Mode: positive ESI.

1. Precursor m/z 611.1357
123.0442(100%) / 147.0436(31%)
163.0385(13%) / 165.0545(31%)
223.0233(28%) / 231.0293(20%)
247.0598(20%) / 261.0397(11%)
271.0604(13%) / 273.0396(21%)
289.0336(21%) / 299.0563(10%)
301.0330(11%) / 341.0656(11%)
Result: C30H27O14+; most likely C30H26O14 as [M+H]+. No structure assigned. (p = 0.77). It comes off at 3.6 min.
Fragment ions: 341.0656 = C18H13O7+; 299.0563 = C16H11O6+; 289.0336 = C14H9O7+; 273.0396 = C14H9O6+; 271.0604 = C15H11O5+; 261.0397 = C13H9O6+; 247.0598 = C13H11O5+; 231.0293 = C12H7O5+; 223.0233 = C10H7O6+; 165.0545 = C9H9O3+; 163.0385 = C9H7O3+; 147.0436 = C9H7O2+; 123.0442 = C7H7O2+

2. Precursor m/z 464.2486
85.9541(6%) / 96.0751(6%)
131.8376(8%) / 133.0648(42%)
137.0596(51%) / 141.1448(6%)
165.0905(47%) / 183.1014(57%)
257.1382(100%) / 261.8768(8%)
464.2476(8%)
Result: C21H38NO10+; most likely C21H34O10 as [M+NH4]+. No structure assigned. (p = 0.79). It comes off at 3.6 min.
Fragment ions: 464.2476 = C21H38NO10+ (precursor); 257.1382 = C13H21O5+; 183.1014 = C10H15O3+; 165.0905 = C10H13O2+; 137.0596 = C8H9O2+; 133.0648 = C9H9O+

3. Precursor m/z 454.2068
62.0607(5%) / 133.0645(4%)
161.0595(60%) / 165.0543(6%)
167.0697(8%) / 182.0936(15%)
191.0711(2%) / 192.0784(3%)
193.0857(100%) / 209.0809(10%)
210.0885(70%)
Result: C22H32NO9+; most likely C22H28O9 as [M+NH4]+. No structure assigned. (p = 0.71). It comes off at 3.6 min.
Fragment ions: 210.0885 = C11H14O4+•; 209.0809 = C11H13O4+; 193.0857 = C11H13O3+; 182.0936 = C10H14O3+•; 167.0697 = C9H11O3+; 165.0543 = C9H9O3+; 161.0595 = C10H9O2+; 133.0645 = C9H9O+
Ranked candidates for C22H28O9 [M+NH4]+: COc1cc(C(O)C(CO)Oc2c(OC)cc(C=CCO)cc2OC)cc(OC)c1O 41%; not listed 59%

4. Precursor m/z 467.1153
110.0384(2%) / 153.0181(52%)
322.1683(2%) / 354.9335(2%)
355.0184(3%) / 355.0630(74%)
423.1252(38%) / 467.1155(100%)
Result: Tentative composition C19H24NaO12+. (p = 0.74). It comes off at 3.8 min.
Fragment ions: 467.1155 = C19H24NaO12+ (precursor); 423.1252 = C18H24NaO10+ (CO2 lost); 355.0630 = C13H16NaO10+; 153.0181 = C7H5O4+

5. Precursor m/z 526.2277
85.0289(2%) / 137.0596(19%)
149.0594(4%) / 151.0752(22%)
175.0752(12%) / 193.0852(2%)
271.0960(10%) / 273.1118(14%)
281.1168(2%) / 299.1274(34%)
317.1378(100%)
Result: Tentatively 4,7'-Epoxy-3'-methoxy-4',5,9,9'-lignanetetrol 9'-glucoside, COc1cc(C2Oc3c(O)cc(CCCO)cc3C2COC2OC(CO)C(O)C(O)C2O)ccc1O or a related isomer (C25H32O11, [M+NH4]+). Likely class: 2-arylbenzofuran flavonoids. (p = 0.52). It comes off at 3.8 min.
Fragment ions: 317.1378 = C18H21O5+; 299.1274 = C18H19O4+; 273.1118 = C16H17O4+; 271.0960 = C16H15O4+; 175.0752 = C11H11O2+; 151.0752 = C9H11O2+; 149.0594 = C9H9O2+; 137.0596 = C8H9O2+
Ranked candidates for C25H32O11 [M+NH4]+: 4,7'-Epoxy-3'-methoxy-4',5,9,9'-lignanetetrol 9'-glucoside, COc1cc(C2Oc3c(O)cc(CCCO)cc3C2COC2OC(CO)C(O)C(O)C2O)ccc1O 28%; Massonianoside D, COc1cc(C2Oc3c(O)cc(CCCO)cc3C2CO)ccc1OC1OC(CO)C(O)C(O)C1O 4%; not listed 68%

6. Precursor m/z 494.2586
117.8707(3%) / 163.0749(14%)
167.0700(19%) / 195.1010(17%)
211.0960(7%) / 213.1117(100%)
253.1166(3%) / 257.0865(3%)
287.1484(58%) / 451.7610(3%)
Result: C22H40NO11+; most likely C22H36O11 as [M+NH4]+. No structure assigned. (p = 0.76). It comes off at 3.8 min.
Fragment ions: 287.1484 = C14H23O6+; 213.1117 = C11H17O4+; 211.0960 = C11H15O4+; 195.1010 = C11H15O3+; 167.0700 = C9H11O3+; 163.0749 = C10H11O2+

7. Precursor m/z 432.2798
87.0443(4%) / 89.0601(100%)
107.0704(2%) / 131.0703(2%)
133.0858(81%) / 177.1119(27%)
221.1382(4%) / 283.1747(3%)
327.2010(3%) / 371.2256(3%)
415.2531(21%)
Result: Likely Nonaethylene glycol, OCCOCCOCCOCCOCCOCCOCCOCCOCCO (C18H38O10, [M+NH4]+). Likely class: Organooxygen compounds. (p = 0.88). It comes off at 3.9 min.
Fragment ions: 415.2531 = C18H39O10+ (NH3 lost); 221.1382 = C10H21O5+; 177.1119 = C8H17O4+; 133.0858 = C6H13O3+; 89.0601 = C4H9O2+; 87.0443 = C4H7O2+
Ranked candidates for C18H38O10 [M+NH4]+: Nonaethylene glycol, OCCOCCOCCOCCOCCOCCOCCOCCOCCO 88%; not listed 12%

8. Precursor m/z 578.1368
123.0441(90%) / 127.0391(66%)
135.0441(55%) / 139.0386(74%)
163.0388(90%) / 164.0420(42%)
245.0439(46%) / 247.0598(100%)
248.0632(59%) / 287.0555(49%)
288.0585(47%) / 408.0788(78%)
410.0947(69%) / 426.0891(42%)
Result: Low-mass fragments fit 139.0386 C7H7O3+, 127.0391 C6H7O3+, 123.0441 C7H7O2+. No confident formula. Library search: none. It comes off at 3.9 min.

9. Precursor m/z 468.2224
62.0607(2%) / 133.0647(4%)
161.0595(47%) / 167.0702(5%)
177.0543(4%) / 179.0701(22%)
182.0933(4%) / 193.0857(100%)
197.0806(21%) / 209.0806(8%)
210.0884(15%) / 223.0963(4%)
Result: Tentatively COc1cc(CC(O)C(CO)Oc2c(OC)cc(C=CCO)cc2OC)cc(OC)c1O or a related isomer (C23H30O9, [M+NH4]+). (p = 0.50). It comes off at 4.0 min.
Fragment ions: 223.0963 = C12H15O4+; 210.0884 = C11H14O4+•; 209.0806 = C11H13O4+; 197.0806 = C10H13O4+; 193.0857 = C11H13O3+; 179.0701 = C10H11O3+; 167.0702 = C9H11O3+; 161.0595 = C10H9O2+
Ranked candidates for C23H30O9 [M+NH4]+: COc1cc(C(OC)C(CO)Oc2c(OC)cc(C=CCO)cc2OC)cc(OC)c1O (in silico) 5%; COc1cc(CC(O)C(CO)Oc2c(OC)cc(C=CCO)cc2OC)cc(OC)c1O 4%; COCC=Cc1cc(OC)c(OC(CO)C(O)c2cc(OC)c(O)c(OC)c2)c(OC)c1 (in silico) 4%; not listed 87%

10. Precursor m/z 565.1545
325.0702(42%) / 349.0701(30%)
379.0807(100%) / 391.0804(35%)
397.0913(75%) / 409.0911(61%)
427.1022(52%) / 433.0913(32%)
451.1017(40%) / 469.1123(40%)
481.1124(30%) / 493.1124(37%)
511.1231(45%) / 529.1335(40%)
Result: Ion formula C26H29O14+; adduct and structure open. Likely class: Flavonoids. (p = 1.00). It comes off at 4.0 min.
Fragment ions: 529.1335 = C26H25O12+ (2 H2O lost); 511.1231 = C26H23O11+ (3 H2O lost); 493.1124 = C26H21O10+ (H8O4 lost); 481.1124 = C25H21O10+ (CH8O4 lost); 469.1123 = C24H21O10+ (C2H8O4 lost); 451.1017 = C24H19O9+; 433.0913 = C24H17O8+; 427.1022 = C22H19O9+; 397.0913 = C21H17O8+; 325.0702 = C18H13O6+

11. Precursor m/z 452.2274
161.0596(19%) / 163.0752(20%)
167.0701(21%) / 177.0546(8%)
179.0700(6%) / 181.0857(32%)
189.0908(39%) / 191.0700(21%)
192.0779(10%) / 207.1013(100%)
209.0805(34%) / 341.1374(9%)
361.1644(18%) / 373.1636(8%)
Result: C23H34NO8+; most likely C23H30O8 as [M+NH4]+. No structure assigned. (p = 0.74). It comes off at 4.0 min.
Fragment ions: 373.1636 = C21H25O6+ (C2H9NO2 lost); 361.1644 = C20H25O6+ (C3H9NO2 lost); 341.1374 = C20H21O5+; 209.0805 = C11H13O4+; 207.1013 = C12H15O3+; 192.0779 = C11H12O3+•; 191.0700 = C11H11O3+; 189.0908 = C12H13O2+; 181.0857 = C10H13O3+; 179.0700 = C10H11O3+; 177.0546 = C10H9O3+; 167.0701 = C9H11O3+; 163.0752 = C10H11O2+; 161.0596 = C10H9O2+

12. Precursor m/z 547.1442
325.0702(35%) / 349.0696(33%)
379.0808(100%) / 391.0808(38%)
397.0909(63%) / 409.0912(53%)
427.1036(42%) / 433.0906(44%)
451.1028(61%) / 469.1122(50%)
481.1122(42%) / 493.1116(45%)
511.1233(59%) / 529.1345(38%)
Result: [M+H-H2O]+ of C26H28O14; probably Isoschaftoside, O=c1cc(-c2ccc(O)cc2)oc2c(C3OC(CO)C(O)C(O)C3O)c(O)c(C3OCC(O)C(O)C3O)c(O)c12 or a near isomer. (p = 0.85). It comes off at 4.0 min.
Fragment ions: 529.1345 = C26H25O12+ (H2O lost); 511.1233 = C26H23O11+ (2 H2O lost); 493.1116 = C26H21O10+ (3 H2O lost); 481.1122 = C25H21O10+ (CH6O3 lost); 469.1122 = C24H21O10+ (C2H6O3 lost); 451.1028 = C24H19O9+ (C2H8O4 lost); 433.0906 = C24H17O8+; 427.1036 = C22H19O9+; 409.0912 = C22H17O8+; 397.0909 = C21H17O8+; 379.0808 = C21H15O7+; 349.0696 = C20H13O6+; 325.0702 = C18H13O6+
Ranked candidates for C26H28O14 [M+H-H2O]+: Schaftoside, O=c1cc(-c2ccc(O)cc2)oc2c(C3OCC(O)C(O)C3O)c(O)c(C3OC(CO)C(O)C(O)C3O)c(O)c12 30%; Isoschaftoside, O=c1cc(-c2ccc(O)cc2)oc2c(C3OC(CO)C(O)C(O)C3O)c(O)c(C3OCC(O)C(O)C3O)c(O)c12 23%; Apigenin 6-C-glucoside 8-C-arabinoside, O=c1cc(-c2ccc(O)cc2)oc2c(C3OC(CO)C(O)C3O)c(O)c(C3OC(CO)C(O)C(O)C3O)c(O)c12 8%; O=c1cc(-c2ccc(O)cc2)oc2c(C3OC(CO)C(O)C(O)C3O)c(O)c(C3OC(CO)C(O)C3O)c(O)c12 3%; not listed 36%

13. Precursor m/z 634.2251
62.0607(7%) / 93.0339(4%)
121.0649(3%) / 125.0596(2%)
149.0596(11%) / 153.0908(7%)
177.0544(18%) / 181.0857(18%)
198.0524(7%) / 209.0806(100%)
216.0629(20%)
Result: Tentative formulas, best first: C32H37NNaO11+ (score 0.21, explains 91%). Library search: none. It comes off at 4.0 min.

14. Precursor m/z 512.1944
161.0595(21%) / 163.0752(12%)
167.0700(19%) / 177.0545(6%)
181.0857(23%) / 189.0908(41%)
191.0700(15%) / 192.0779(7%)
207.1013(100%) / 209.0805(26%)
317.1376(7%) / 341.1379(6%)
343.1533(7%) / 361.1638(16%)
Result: Tentative composition C24H34NO9S+. (p = 0.79). It comes off at 4.0 min.
Fragment ions: 361.1638 = C20H25O6+; 343.1533 = C20H23O5+; 341.1379 = C20H21O5+; 317.1376 = C18H21O5+; 209.0805 = C11H13O4+; 207.1013 = C12H15O3+; 191.0700 = C11H11O3+; 189.0908 = C12H13O2+; 181.0857 = C10H13O3+; 177.0545 = C10H9O3+; 167.0700 = C9H11O3+; 163.0752 = C10H11O2+; 161.0595 = C10H9O2+

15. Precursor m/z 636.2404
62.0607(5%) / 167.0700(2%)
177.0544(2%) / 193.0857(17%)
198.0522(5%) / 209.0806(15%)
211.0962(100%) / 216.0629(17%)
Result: Tentative composition C32H39NNaO11+. Another ion of the same compound would help confirm this. (p = 0.59). It comes off at 4.1 min.
Fragment ions: 216.0629 = C10H11NNaO3+; 211.0962 = C11H15O4+; 209.0806 = C11H13O4+; 198.0522 = C10H9NNaO2+; 193.0857 = C11H13O3+; 62.0607 = C2H8NO+

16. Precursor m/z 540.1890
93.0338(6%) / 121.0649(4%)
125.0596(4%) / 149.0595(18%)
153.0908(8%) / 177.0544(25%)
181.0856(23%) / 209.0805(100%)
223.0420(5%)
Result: Low-mass fragments fit 93.0338 C6H5O+. Tentative formulas, best first: C19H35NNaO15+ (score 0.43, explains 100%); C25H34NO10S+ (score 0.32, explains 100%). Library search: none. It comes off at 4.2 min.

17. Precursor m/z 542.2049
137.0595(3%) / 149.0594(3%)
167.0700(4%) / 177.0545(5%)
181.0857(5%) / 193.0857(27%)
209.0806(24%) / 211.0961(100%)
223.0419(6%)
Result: Tentative composition C25H36NO10S+. (p = 0.83). It comes off at 4.2 min.
Fragment ions: 223.0419 = C11H11O3S+; 211.0961 = C11H15O4+; 209.0806 = C11H13O4+; 193.0857 = C11H13O3+; 181.0857 = C10H13O3+; 177.0545 = C10H9O3+

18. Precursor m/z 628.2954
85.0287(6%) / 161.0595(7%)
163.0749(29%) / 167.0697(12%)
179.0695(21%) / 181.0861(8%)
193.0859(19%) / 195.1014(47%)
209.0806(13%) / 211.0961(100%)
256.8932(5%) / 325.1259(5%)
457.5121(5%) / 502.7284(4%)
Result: Tentative composition C30H46NO13+. A better scan would help confirm this. (p = 0.79). It comes off at 4.2 min.
Fragment ions: 211.0961 = C11H15O4+; 209.0806 = C11H13O4+; 195.1014 = C11H15O3+; 193.0859 = C11H13O3+; 181.0861 = C10H13O3+; 179.0695 = C10H11O3+; 167.0697 = C9H11O3+; 163.0749 = C10H11O2+; 161.0595 = C10H9O2+; 85.0287 = C4H5O2+

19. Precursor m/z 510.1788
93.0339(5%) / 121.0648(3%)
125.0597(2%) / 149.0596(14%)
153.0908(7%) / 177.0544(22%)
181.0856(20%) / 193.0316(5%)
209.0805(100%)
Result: Tentative composition C24H32NO9S+. A better scan would help confirm this. (p = 0.77). It comes off at 4.2 min.
Fragment ions: 209.0805 = C11H13O4+; 193.0316 = C10H9O2S+; 181.0856 = C10H13O3+; 177.0544 = C10H9O3+; 153.0908 = C9H13O2+; 149.0596 = C9H9O2+; 93.0339 = C6H5O+

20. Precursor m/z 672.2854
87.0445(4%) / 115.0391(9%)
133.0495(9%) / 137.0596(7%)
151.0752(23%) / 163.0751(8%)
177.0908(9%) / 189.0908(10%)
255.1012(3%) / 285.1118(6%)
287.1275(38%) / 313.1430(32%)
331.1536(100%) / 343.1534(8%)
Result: Tentatively COc1cc(C2Oc3c(OC)cc(CCCO)cc3C2COC2OC(COC3OCC(O)(CO)C3O)C(O)C(O)C2O)ccc1O or a related isomer (C31H42O15, [M+NH4]+). (p = 0.52). It comes off at 4.3 min.
Fragment ions: 343.1534 = C20H23O5+; 331.1536 = C19H23O5+; 313.1430 = C19H21O4+; 287.1275 = C17H19O4+; 285.1118 = C17H17O4+; 189.0908 = C12H13O2+; 177.0908 = C11H13O2+; 163.0751 = C10H11O2+; 151.0752 = C9H11O2+; 137.0596 = C8H9O2+; 133.0495 = C5H9O4+; 115.0391 = C5H7O3+
Ranked candidates for C31H42O15 [M+NH4]+: COc1cc(C2Oc3c(OC)cc(CCCO)cc3C2COC2OC(COC3OCC(O)(CO)C3O)C(O)C(O)C2O)ccc1O 14%; COc1cc(C2Oc3c(OC)cc(CCCO)cc3C2CO)ccc1OC1OC(COC2OCC(O)(CO)C2O)C(O)C(O)C1O 4%; not listed 82%

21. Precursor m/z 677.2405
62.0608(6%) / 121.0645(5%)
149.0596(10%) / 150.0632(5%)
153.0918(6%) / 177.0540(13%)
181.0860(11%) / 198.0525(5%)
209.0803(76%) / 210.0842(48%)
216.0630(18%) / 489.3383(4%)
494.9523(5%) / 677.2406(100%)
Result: Tentatively COc1cc(C2Oc3c(OC)cc(CCCO)cc3C2COC2OC(COC3OCC(O)(CO)C3O)C(O)C(O)C2O)ccc1O or a related isomer (C31H42O15, [M+Na]+). Likely class: 2-arylbenzofuran flavonoids. Another ion of the same compound would help confirm this. (p = 0.52). It comes off at 4.3 min.
Fragment ions: 677.2406 = C31H42NaO15+ (precursor); 216.0630 = C9H12O6+•; 209.0803 = C11H13O4+; 181.0860 = C10H13O3+; 177.0540 = C10H9O3+; 153.0918 = C9H13O2+; 149.0596 = C9H9O2+; 121.0645 = C8H9O+

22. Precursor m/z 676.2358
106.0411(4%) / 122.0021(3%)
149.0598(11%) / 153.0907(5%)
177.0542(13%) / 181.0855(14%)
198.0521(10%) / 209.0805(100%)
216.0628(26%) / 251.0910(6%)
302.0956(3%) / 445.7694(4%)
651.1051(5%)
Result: Tentative composition C34H39NNaO12+. Another ion of the same compound would help confirm this. (p = 0.57). It comes off at 4.3 min.
Fragment ions: 251.0910 = C13H15O5+; 216.0628 = C10H11NNaO3+; 209.0805 = C11H13O4+; 198.0521 = C10H9NNaO2+; 181.0855 = C10H13O3+; 177.0542 = C10H9O3+; 153.0907 = C9H13O2+; 149.0598 = C9H9O2+

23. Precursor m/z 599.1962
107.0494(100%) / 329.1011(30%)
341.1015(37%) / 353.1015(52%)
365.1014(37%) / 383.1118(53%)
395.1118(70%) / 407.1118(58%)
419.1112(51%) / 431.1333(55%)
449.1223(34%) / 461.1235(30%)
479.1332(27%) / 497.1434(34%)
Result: [M+H]+ of C27H34O15; best candidate, uncertain: Phloretin + C-Hex, C-Hex, O=C(CCc1ccc(O)cc1)c1c(O)c(C2OC(CO)C(O)C(O)C2O)c(O)c(C2OC(CO)C(O)C(O)C2O)c1O. (p = 0.52). It comes off at 4.4 min.
Fragment ions: 497.1434 = C26H25O10+; 479.1332 = C26H23O9+; 449.1223 = C25H21O8+; 431.1333 = C22H23O9+; 419.1112 = C24H19O7+; 341.1015 = C19H17O6+; 329.1011 = C18H17O6+; 107.0494 = C7H7O+
Ranked candidates for C27H34O15 [M+H]+: Phloretin + C-Hex, C-Hex, O=C(CCc1ccc(O)cc1)c1c(O)c(C2OC(CO)C(O)C(O)C2O)c(O)c(C2OC(CO)C(O)C(O)C2O)c1O 52%; O=C(CCc1cc(C2OC(CO)C(O)C(O)C2O)c(O)c(C2OC(CO)C(O)C(O)C2O)c1)c1c(O)cc(O)cc1O 3%; not listed 45%

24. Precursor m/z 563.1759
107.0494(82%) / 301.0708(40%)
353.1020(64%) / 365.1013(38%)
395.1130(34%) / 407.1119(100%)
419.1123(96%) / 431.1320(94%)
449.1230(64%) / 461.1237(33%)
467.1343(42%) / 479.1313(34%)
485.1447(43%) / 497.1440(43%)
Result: Ion formula C27H31O13+; adduct and structure open. (p = 0.98). It comes off at 4.4 min.
Fragment ions: 497.1440 = C26H25O10+ (CH6O3 lost); 485.1447 = C25H25O10+ (C2H6O3 lost); 467.1343 = C25H23O9+ (C2H8O4 lost); 461.1237 = C26H21O8+; 449.1230 = C25H21O8+; 419.1123 = C24H19O7+; 395.1130 = C22H19O7+; 365.1013 = C21H17O6+; 353.1020 = C20H17O6+; 301.0708 = C16H13O6+; 107.0494 = C7H7O+

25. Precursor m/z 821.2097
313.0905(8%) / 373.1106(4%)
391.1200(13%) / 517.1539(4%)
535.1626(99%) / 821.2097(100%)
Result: C35H42NaO21+; most likely C35H42O21 as [M+Na]+. No structure assigned. Likely class: Flavonoids. (p = 0.81). It comes off at 4.5 min.
Fragment ions: 821.2097 = C35H42NaO21+ (precursor); 535.1626 = C20H32NaO15+; 391.1200 = C14H24NaO11+; 313.0905 = C12H18NaO8+
Ranked candidates for C35H42O21 [M+Na]+: CC(=O)OCC1OC(Oc2c(-c3ccc(O)cc3)oc3cc(O)cc(O)c3c2=O)C(O)C(O)C1OC1OC(C)C(O)C(OC2OC(CO)C(O)C(O)C2O)C1O (in silico) 7%; CC(=O)OC1C(C)OC(OCC2OC(Oc3c(-c4ccc(O)cc4)oc4cc(O)cc(O)c4c3=O)C(O)C(O)C2O)C(O)C1OC1OC(CO)C(O)C(O)C1O 5%; not listed 88%

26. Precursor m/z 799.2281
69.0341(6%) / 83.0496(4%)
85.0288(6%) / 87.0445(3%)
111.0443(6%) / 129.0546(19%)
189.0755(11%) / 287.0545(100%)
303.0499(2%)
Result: Tentatively CC(=O)OC1C(C)OC(OCC2OC(Oc3c(-c4ccc(O)cc4)oc4cc(O)cc(O)c4c3=O)C(OC3OC(CO)C(O)C(O)C3O)C(O)C2O)C(O)C1O or a related isomer (C35H42O21, [M+H]+). Likely class: Flavonoids. (p = 0.53). It comes off at 4.5 min.
Fragment ions: 287.0545 = C15H11O6+; 189.0755 = C8H13O5+; 129.0546 = C6H9O3+; 111.0443 = C6H7O2+; 85.0288 = C4H5O2+; 83.0496 = C5H7O+; 69.0341 = C4H5O+
Ranked candidates for C35H42O21 [M+H]+: CC(=O)OC1C(C)OC(OCC2OC(Oc3c(-c4ccc(O)cc4)oc4cc(O)cc(O)c4c3=O)C(OC3OC(CO)C(O)C(O)C3O)C(O)C2O)C(O)C1O 8%; CC(=O)OC1C(C)OC(OC2C(Oc3c(-c4ccc(O)cc4)oc4cc(OC5OC(CO)C(O)C(O)C5O)cc(O)c4c3=O)OC(CO)C(O)C2O)C(O)C1O (in silico) 5%; not listed 87%

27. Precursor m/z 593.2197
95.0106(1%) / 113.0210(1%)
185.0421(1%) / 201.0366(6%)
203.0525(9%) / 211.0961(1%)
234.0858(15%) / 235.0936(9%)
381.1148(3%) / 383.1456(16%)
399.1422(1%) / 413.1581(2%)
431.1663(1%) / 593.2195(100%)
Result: Tentatively Rourinoside, COc1cc(C(OC2OC(CO)C(O)C(O)C2O)C(CO)Oc2c(OC)cc(CCCO)cc2OC)ccc1O or a related isomer (C27H38O13, [M+Na]+). (p = 0.52). It comes off at 4.5 min.
Fragment ions: 593.2195 = C27H38NaO13+ (precursor); 431.1663 = C21H28NaO8+; 413.1581 = C21H26NaO7+; 399.1422 = C20H24NaO7+; 383.1456 = C20H24NaO6+; 381.1148 = C16H22NaO9+; 235.0936 = C11H16NaO4+; 234.0858 = C11H15NaO4+•; 211.0961 = C11H15O4+; 203.0525 = C6H12NaO6+; 201.0366 = C6H10NaO6+; 185.0421 = C6H10NaO5+; 113.0210 = C3H6NaO3+
Ranked candidates for C27H38O13 [M+Na]+: Rourinoside, COc1cc(C(OC2OC(CO)C(O)C(O)C2O)C(CO)Oc2c(OC)cc(CCCO)cc2OC)ccc1O 42%; not listed 58%

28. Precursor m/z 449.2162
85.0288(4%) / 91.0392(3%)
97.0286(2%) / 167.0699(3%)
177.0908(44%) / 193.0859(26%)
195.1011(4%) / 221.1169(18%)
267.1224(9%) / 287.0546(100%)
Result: Ion formula C24H33O8+; adduct and structure open. Some main peaks are unassigned, so the spectrum may be mixed. It comes off at 4.5 min.

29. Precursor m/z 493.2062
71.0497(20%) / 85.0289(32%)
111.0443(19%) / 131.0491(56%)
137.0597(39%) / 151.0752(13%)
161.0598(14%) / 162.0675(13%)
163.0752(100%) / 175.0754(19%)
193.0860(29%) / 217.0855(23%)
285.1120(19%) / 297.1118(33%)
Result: C25H33O10+; most likely C25H32O10 as [M+H]+. No structure assigned. (p = 0.81). It comes off at 4.5 min.
Fragment ions: 297.1118 = C18H17O4+; 285.1120 = C17H17O4+; 217.0855 = C13H13O3+; 193.0860 = C11H13O3+; 175.0754 = C11H11O2+; 163.0752 = C10H11O2+; 162.0675 = C10H10O2+•; 161.0598 = C10H9O2+; 151.0752 = C9H11O2+; 137.0597 = C8H9O2+; 131.0491 = C9H7O+; 111.0443 = C6H7O2+; 85.0289 = C4H5O2+; 71.0497 = C4H7O+

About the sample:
Sample origin: Camellia japonica
Instrument: Orbitrap Fusion
Setting: botanical garden, adult live plants
Material: flower
Title: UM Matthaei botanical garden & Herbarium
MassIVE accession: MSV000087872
